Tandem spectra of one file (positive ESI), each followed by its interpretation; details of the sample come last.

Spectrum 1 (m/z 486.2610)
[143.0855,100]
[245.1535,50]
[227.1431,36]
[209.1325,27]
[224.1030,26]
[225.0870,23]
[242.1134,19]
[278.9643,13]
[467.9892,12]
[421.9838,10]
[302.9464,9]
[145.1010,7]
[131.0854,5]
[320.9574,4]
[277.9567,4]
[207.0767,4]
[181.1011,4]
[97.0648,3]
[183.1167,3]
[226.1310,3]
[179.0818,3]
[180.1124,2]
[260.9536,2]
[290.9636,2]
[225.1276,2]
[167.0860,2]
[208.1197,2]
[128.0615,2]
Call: Low-mass fragments fit 145.1010 C11H13+, 143.0855 C11H11+. No formula scored well. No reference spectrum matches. Observed at 3.6 min.

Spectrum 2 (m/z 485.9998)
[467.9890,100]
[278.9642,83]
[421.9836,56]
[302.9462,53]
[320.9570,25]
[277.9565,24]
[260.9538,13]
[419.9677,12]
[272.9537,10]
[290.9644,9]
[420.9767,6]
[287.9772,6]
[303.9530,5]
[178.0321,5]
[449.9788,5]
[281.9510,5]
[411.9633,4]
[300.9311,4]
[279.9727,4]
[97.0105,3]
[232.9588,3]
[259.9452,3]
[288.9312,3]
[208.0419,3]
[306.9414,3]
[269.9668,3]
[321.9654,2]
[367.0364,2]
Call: Likely inorganic or metal-containing ion. Estimated probability 0.80. Observed at 3.5 min.

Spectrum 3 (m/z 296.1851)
[181.1011,100] [C14H13+]
[171.1167,56] [C13H15+]
[197.1323,42] [C15H17+]
[105.0698,41] [C8H9+]
[143.0854,25] [C11H11+]
[133.1011,22] [C10H13+]
[235.1327,22] [C14H19O3+]
[129.0698,22] [C10H9+]
[141.0697,20] [C11H9+]
[217.1222,18] [C14H17O2+]
[155.0854,17] [C12H11+]
[225.1274,16] [C16H17O+]
[159.0804,14] [C11H11O+]
[169.1011,14] [C13H13+]
[131.0854,14] [C10H11+]
[207.1167,13] [C16H15+]
[243.1378,13] [C16H19O2+]
[117.0698,12] [C9H9+]
[215.1431,12] [C15H19O+]
[133.0647,12] [C9H9O+]
[113.0596,10] [C6H9O2+]
[183.1167,7] [C14H15+]
[189.1273,6] [C13H17O+]
[199.1115,6] [C14H15O+]
[166.0776,5]
[91.0541,3]
[83.0492,3]
[165.0700,3]
Call: Ion C16H26NO4+, likely [M+NH4]+ of C16H22O4; structure open. Estimated probability 0.81. Observed at 3.6 min.

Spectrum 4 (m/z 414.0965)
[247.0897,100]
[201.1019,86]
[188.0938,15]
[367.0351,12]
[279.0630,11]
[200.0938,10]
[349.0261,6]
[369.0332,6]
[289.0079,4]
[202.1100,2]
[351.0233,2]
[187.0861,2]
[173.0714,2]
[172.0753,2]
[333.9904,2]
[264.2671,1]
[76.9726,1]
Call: Candidate ion formulas, none certain: C16H20N3O8S+ (score 0.86, explains 77%). The first would be C16H19N3O8S as [M+H]+. If C16H20N3O8S+: fragment formulas: 247.0897 C13H15N2OS+, 201.1019 C12H13N2O+. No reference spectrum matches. Observed at 3.0 min.

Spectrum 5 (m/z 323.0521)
[219.0587,100] [C11H11N2OS+]
[323.0518,48] [precursor]
[178.0320,42] [C9H8NOS+]
[102.0371,34] [C4H8NS+]
[279.0616,31] [C13H15N2OS2+]
[190.0321,24] [C10H8NOS+]
[146.0268,22] [C5H8NO2S+]
[100.0215,17] [C4H6NS+]
[222.0041,13] [C10H8NOS2+]
[126.0370,8] [C6H8NS+]
[102.0549,5] [C4H8NO2+]
[114.0372,3]
[120.0444,2]
[128.9829,2]
[192.0476,2]
[233.0740,2]
[88.0757,2]
[204.0475,1]
[89.1070,1]
[300.8479,1]
[255.1500,1]
[164.1402,1]
Call: [M+H]+ of C14H14N2O3S2, probably CN1C(C(=O)O)CSC1c1csc(-c2ccccc2O)n1. Estimated probability 0.72. Observed at 3.2 min.
Ranked candidates for C14H14N2O3S2 [M+H]+: CN1C(C(=O)O)CSC1c1csc(-c2ccccc2O)n1 72% | not listed 28%

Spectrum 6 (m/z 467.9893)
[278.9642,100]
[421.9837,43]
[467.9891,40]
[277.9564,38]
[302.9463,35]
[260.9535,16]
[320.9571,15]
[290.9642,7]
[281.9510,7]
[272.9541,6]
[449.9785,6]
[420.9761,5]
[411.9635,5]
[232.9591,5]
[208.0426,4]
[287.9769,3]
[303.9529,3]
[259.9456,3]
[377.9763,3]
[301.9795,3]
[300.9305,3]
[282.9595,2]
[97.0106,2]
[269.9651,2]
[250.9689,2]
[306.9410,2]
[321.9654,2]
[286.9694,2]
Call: Likely inorganic or metal-containing ion. Estimated probability 0.80. Observed at 3.3 min.

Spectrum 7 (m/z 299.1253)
[299.1252,100] [precursor]
[241.0833,38] [C13H14NaO3+]
[281.1142,11] [C16H18NaO3+]
[281.0367,1]
[273.2362,1]
[167.0857,1]
Call: Ion C16H20NaO4+, likely [M+Na]+ of C16H20O4; structure open. Estimated probability 0.73. Observed at 3.4 min.

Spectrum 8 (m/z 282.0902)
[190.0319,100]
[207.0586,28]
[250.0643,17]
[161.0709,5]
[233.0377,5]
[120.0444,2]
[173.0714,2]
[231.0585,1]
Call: Precursor loses CH4O to 250.0643, C2H5NO2 to 207.0586. Candidate ion formulas, none certain: C12H16N3O3S+ (score 0.77, explains 100%). The first would be C12H15N3O3S as [M+H]+. If C12H16N3O3S+: peaks explained: 250.0643 C11H12N3O2S+, 233.0377 C11H9N2O2S+, 207.0586 C10H11N2OS+, 190.0319 C10H8NOS+, 161.0709 C9H9N2O+. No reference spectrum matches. Observed at 3.3 min.

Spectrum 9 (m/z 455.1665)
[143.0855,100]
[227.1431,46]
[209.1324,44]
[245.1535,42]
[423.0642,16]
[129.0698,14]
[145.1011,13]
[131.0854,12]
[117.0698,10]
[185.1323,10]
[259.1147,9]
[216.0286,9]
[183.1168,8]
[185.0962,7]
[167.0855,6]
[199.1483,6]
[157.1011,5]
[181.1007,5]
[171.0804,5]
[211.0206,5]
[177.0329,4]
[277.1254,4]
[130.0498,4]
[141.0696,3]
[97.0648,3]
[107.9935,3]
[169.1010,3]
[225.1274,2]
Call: Low-mass fragments fit 157.1011 C12H13+, 145.1011 C11H13+, 143.0855 C11H11+, 131.0854 C10H11+, 129.0698 C10H9+, 117.0698 C9H9+. Candidate ion formulas, none certain: C20H27N2O10+ (score 0.42, explains 88%). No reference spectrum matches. Observed at 3.7 min.

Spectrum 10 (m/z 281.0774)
[128.0527,100] [C6H10NS+]
[190.0320,97] [C10H8NOS+]
[281.0773,81] [precursor]
[102.0372,65] [C4H8NS+]
[250.1882,31]
[162.0406,29] [C6H12NS2+]
[263.2114,14]
[100.0215,8] [C4H6NS+]
[115.0450,8]
[180.0477,7] [C9H10NOS+]
[221.0742,4] [C11H13N2OS+]
[116.0529,4] [C5H10NS+]
[222.1572,3]
[249.1844,3]
[166.0945,3]
[175.0867,3]
[165.0913,2]
[179.1538,2]
[179.0855,2]
[235.2170,2]
[222.0043,2]
[120.0443,1]
[138.0633,1]
Call: Tentatively CN1CCSC1C1CSC(c2ccccc2O)=N1 (C13H16N2OS2, [M+H]+). Estimated probability 0.66. Observed at 3.7 min.
Ranked candidates for C13H16N2OS2 [M+H]+: CN1CCSC1C1CSC(c2ccccc2O)=N1 66% | not listed 34%

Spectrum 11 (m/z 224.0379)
[224.0376,100] [precursor]
[120.0443,80] [C7H6NO+]
[178.0319,50] [C9H8NOS+]
[206.0269,36] [C10H8NO2S+]
[105.0005,5] [C3H5O2S+]
[86.9899,5] [C3H3OS+]
[159.9692,3]
[141.9584,3]
[113.9635,2]
Call: Tentatively Dihydroaeruginoic acid, O=C(O)C1CSC(c2ccccc2O)=N1 (C10H9NO3S, [M+H]+). Likely class: Carboxylic acids and derivatives. Estimated probability 0.54. Observed at 3.3 min.
Ranked candidates for C10H9NO3S [M+H]+: Dihydroaeruginoic acid, O=C(O)C1CSC(c2ccccc2O)=N1 54% | not listed 46%

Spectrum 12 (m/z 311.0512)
[190.0319,100] [C10H8NOS+]
[311.0511,50] [precursor]
[158.0270,22] [C6H8NO2S+]
[112.0215,7] [C5H6NS+]
[173.0708,6] [C10H9N2O+]
[154.0320,5] [C7H8NOS+]
[114.0371,5] [C5H8NS+]
[277.0637,4]
[120.0443,3]
[192.0146,3]
[130.0320,2]
[161.0707,1]
[163.0213,1]
[265.0688,1]
[207.0589,1]
[137.0055,1]
[222.0042,1]
Call: [M+H]+ of C13H14N2O3S2, probably O=C(O)C1CSC(C2CSC(c3ccccc3O)=N2)N1. Likely class: Carboxylic acids and derivatives. Estimated probability 0.76. Observed at 3.5 min.
Ranked candidates for C13H14N2O3S2 [M+H]+: O=C(O)C1CSC(C2CSC(c3ccccc3O)=N2)N1 76% | not listed 24%

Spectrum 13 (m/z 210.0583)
[210.0583,100] [precursor]
[120.0443,16] [C7H6NO+]
[91.0212,15] [C3H7OS+]
[86.9559,1]
[192.1015,1]
[151.0389,1]
Call: Tentatively Aerugine, OCC1CSC(c2ccccc2O)=N1 (C10H11NO2S, [M+H]+). Estimated probability 0.61. Observed at 3.1 min.
Ranked candidates for C10H11NO2S [M+H]+: Aerugine, OCC1CSC(c2ccccc2O)=N1 61% | not listed 39%

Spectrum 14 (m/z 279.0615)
[219.0587,100] [C11H11N2OS+]
[279.0617,49] [precursor]
[102.0371,40] [C4H8NS+]
[178.0320,27] [C9H8NOS+]
[100.0214,12] [C4H6NS+]
[190.0321,8] [C10H8NOS+]
[222.0037,5] [C10H8NOS2+]
[127.0750,2]
[137.0055,2]
[120.0450,1]
[149.0234,1]
[191.0400,1]
[192.0481,1]
Call: Ion C13H15N2OS2+, likely [M+H]+ of C13H14N2OS2; structure open. Estimated probability 0.90. Observed at 3.1 min.

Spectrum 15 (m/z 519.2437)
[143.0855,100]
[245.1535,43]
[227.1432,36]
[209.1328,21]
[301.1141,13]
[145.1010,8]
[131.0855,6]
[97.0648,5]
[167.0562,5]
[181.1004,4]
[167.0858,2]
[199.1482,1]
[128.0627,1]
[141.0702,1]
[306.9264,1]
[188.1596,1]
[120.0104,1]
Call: Low-mass fragments fit 145.1010 C11H13+, 143.0855 C11H11+, 131.0855 C10H11+. No formula scored well. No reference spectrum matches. Observed at 3.7 min.

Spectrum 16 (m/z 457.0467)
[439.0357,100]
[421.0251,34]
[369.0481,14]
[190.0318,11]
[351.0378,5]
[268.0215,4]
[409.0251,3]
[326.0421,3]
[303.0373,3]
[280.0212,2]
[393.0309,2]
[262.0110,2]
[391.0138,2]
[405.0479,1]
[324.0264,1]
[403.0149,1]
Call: Precursor loses H2O to 439.0357, 2 H2O to 421.0251. Candidate ion formulas, none certain: C18H18ClN2O8S+ (score 0.32, explains 100%); C22H14N2NaO6S+ (score 0.26, explains 100%). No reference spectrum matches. Observed at 3.1 min.

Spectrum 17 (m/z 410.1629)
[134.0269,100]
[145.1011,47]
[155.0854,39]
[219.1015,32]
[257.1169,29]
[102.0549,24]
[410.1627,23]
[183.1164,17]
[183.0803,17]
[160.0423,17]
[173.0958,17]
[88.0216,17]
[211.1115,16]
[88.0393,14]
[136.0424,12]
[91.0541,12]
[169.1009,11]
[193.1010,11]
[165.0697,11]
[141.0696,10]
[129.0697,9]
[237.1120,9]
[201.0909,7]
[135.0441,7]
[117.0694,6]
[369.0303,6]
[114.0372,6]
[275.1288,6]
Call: Candidate ion formulas, none certain: C20H28NO6S+ (score 0.89, explains 100%). The first would be C20H27NO6S as [M+H]+. If C20H28NO6S+: fragments: 257.1169 C16H17O3+, 237.1120 C13H17O4+, 219.1015 C13H15O3+, 211.1115 C15H15O+, 201.0909 C13H13O2+, 193.1010 C15H13+, 183.1164 C14H15+, 183.0803 C13H11O+, 173.0958 C12H13O+, 169.1009 C13H13+, 165.0697 C13H9+, 160.0423 C6H10NO2S+, 155.0854 C12H11+, 145.1011 C11H13+, 141.0696 C11H9+, 136.0424 C4H10NO2S+, 135.0441 C8H7O2+, 134.0269 C4H8NO2S+, 129.0697 C10H9+, 117.0694 C9H9+, 114.0372 C5H8NS+, 102.0549 C4H8NO2+, 91.0541 C7H7+, 88.0393 C3H6NO2+, 88.0216 C3H6NS+. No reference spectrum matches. Observed at 3.0 min.

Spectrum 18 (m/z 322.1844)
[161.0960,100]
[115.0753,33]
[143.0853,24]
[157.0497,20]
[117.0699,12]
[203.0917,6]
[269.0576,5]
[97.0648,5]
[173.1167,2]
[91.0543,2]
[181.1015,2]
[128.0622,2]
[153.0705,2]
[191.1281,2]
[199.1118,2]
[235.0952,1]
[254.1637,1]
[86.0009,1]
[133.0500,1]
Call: Low-mass fragments fit 143.0853 C11H11+, 117.0699 C9H9+, 115.0753 C6H11O2+. Candidate ion formulas, none certain: C18H28NO2S+ (score 0.10, explains 61%). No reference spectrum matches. Observed at 3.4 min.

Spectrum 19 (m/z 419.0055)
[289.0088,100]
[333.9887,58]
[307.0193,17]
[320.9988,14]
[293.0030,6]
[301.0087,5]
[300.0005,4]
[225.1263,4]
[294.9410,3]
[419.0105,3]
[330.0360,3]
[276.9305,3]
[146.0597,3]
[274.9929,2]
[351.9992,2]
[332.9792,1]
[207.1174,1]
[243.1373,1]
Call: Probably not a sample metabolite as such: iron adduct ion, FeC17H15O9+. Estimated probability 0.53. Observed at 3.6 min.

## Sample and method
Organism or sample type: Pseudomonas
Acquired on: Q Exactive
Preparation in this study: Crude Pseudomonas extract fractionated by SPE (20-100%) and numbered chromatographic fractions; LC-MS/MS on a Q Exactive.
This injection: fraction: 16
Title: Fractions Pseudomonas
